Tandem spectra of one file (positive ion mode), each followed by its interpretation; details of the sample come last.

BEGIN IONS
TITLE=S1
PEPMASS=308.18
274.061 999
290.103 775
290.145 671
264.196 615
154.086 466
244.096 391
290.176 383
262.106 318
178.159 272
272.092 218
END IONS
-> Unknown. Observed at 200 s.

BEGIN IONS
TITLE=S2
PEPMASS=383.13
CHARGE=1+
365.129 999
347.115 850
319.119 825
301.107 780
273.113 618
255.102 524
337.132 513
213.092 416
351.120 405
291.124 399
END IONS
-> Probably not a sample metabolite as such: calcium adduct ion, CaC18H28O4Cl+. Observed at 202 s.

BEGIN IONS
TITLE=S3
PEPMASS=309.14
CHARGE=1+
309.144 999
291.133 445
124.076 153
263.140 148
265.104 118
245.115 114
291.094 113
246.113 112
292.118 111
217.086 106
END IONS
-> Probably not a sample metabolite as such: calcium adduct ion, CaC10H27N3O3S+. Observed at 202 s.

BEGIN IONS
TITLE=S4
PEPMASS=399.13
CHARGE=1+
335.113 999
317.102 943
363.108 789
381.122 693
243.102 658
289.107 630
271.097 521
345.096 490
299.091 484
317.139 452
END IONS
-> Probably not a sample metabolite as such: calcium adduct ion, CaC15H28O8Na+. Observed at 205 s.

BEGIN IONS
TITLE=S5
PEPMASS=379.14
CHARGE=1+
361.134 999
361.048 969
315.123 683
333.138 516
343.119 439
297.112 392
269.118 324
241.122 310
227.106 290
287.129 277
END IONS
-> No annotation. Observed at 205 s.

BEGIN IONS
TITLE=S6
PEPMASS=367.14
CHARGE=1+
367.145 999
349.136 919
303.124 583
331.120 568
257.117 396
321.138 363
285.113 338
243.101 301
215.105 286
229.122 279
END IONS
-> No annotation. Observed at 206 s.

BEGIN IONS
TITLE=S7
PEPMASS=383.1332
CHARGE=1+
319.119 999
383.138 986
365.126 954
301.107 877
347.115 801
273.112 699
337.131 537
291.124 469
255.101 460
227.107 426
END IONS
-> Not annotated. Observed at 207 s.

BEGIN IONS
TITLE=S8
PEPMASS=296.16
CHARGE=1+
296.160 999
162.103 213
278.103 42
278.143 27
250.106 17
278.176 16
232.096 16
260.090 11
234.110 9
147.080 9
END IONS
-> Low-mass fragments fit 162.103 C9H12N3+. Observed at 208 s.

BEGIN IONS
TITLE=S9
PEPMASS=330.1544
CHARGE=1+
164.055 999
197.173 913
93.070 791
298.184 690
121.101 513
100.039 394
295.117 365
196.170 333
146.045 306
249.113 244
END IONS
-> Low-mass fragments fit 121.101 C9H13+, 100.039 C4H6NO2+, 93.070 C7H9+. Observed at 208 s.

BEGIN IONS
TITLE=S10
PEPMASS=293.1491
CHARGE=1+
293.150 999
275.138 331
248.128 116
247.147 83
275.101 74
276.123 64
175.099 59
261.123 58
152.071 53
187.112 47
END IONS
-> Low-mass fragments fit 152.071 C8H10NO2+. Observed at 212 s.

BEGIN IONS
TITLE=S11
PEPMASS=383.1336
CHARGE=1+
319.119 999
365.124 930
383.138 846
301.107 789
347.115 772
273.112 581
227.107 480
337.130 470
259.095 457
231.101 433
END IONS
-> No confident match or formula. Observed at 213 s.

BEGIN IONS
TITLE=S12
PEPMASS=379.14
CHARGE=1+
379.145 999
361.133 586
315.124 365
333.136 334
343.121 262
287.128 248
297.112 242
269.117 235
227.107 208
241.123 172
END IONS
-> No annotation. Observed at 214 s.

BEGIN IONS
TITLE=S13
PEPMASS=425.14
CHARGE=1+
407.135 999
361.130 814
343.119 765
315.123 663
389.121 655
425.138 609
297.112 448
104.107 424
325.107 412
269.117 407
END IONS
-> Probably not a sample metabolite as such: calcium adduct ion, CaC15H31NO8S+. Observed at 215 s.

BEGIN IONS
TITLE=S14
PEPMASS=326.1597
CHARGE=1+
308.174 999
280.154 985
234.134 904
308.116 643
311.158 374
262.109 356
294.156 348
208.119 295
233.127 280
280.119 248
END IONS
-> Unknown. Observed at 216 s.

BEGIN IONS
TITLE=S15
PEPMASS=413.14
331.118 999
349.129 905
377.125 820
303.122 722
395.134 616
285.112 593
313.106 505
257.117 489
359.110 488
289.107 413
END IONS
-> Probably not a sample metabolite as such: calcium adduct ion, CaC14H31NO8S+. A better scan would help confirm this. Observed at 218 s.

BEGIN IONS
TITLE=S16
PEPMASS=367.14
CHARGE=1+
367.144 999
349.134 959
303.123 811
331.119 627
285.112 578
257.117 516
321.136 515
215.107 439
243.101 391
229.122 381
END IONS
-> No annotation. Observed at 219 s.

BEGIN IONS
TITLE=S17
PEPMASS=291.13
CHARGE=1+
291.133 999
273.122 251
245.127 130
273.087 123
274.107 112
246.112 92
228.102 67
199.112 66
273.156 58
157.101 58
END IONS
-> No annotation. Observed at 221 s.

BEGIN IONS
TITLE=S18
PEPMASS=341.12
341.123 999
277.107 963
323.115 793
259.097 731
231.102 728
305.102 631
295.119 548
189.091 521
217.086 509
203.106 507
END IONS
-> Probably not a sample metabolite as such: calcium adduct ion, CaC14H25N2O3S+. Observed at 221 s.

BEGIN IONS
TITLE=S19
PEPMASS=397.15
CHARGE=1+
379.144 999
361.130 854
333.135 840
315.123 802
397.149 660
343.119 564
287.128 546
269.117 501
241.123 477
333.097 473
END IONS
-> No confident match or formula. Observed at 222 s.

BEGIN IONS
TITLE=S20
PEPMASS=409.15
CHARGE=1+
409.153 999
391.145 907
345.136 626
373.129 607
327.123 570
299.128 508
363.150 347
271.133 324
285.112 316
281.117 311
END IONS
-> No confident match or formula. Observed at 222 s.

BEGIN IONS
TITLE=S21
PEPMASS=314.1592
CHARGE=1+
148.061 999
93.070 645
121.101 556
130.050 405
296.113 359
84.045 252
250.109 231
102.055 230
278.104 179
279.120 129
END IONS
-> Low-mass fragments fit 148.061 C5H10NO4+, 121.101 C9H13+, 93.070 C7H9+. Observed at 223 s.

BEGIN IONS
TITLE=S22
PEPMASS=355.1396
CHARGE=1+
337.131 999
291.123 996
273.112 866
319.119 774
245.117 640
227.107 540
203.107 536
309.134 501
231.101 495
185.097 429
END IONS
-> Not annotated. Observed at 224 s.

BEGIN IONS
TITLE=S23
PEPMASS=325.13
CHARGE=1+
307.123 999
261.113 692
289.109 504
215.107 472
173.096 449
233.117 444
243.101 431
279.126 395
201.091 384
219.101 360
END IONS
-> Not annotated. Observed at 225 s.

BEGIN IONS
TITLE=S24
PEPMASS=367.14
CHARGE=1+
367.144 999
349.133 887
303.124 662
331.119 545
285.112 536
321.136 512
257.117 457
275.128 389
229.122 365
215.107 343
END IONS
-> Unassigned. Observed at 225 s.

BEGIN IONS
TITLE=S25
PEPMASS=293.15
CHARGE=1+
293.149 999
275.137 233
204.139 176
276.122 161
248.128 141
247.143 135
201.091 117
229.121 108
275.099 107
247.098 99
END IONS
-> Unassigned. Observed at 227 s.

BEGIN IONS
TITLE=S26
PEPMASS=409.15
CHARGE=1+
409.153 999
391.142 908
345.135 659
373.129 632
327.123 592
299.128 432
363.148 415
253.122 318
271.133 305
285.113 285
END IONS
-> Unknown. Observed at 230 s.

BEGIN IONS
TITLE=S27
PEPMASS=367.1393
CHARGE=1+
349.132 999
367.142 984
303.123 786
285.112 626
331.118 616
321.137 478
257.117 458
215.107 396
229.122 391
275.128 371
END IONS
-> No annotation. Observed at 231 s.

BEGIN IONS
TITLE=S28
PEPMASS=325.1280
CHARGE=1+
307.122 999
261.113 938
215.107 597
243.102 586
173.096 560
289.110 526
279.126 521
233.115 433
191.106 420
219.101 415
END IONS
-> Not annotated. Observed at 232 s.

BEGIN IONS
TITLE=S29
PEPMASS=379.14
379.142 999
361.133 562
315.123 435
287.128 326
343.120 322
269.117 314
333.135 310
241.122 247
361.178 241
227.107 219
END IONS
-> Unknown. Observed at 233 s.

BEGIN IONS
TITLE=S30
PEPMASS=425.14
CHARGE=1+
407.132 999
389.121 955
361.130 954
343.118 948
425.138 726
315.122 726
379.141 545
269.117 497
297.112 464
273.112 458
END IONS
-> Probably not a sample metabolite as such: calcium adduct ion, CaC15H31NO8S+. A better scan would help confirm this. Observed at 234 s.

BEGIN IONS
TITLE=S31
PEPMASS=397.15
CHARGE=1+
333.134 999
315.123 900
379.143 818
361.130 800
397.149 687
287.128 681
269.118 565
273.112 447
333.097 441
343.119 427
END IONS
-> No confident match or formula. Observed at 234 s.

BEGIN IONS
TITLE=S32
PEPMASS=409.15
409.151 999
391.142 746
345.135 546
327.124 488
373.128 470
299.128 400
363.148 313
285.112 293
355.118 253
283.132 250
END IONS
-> Unassigned. Observed at 235 s.

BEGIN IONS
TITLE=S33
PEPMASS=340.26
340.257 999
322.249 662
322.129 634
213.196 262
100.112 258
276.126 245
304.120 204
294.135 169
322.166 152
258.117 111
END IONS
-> Low-mass fragments fit 100.112 C6H14N+. Observed at 236 s.

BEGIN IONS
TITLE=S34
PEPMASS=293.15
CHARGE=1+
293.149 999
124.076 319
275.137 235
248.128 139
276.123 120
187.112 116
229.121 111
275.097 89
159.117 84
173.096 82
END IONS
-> Low-mass fragments fit 124.076 C7H10NO+. Observed at 239 s.

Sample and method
Source given for the study: environmental samples
MS platform: Q Exactive
Method: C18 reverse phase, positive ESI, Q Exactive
Material: seawater dissolved organic matter
Extract: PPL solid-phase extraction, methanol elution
Latitude and longitude as deposited: 34.85 N, 121.51 W
Dataset: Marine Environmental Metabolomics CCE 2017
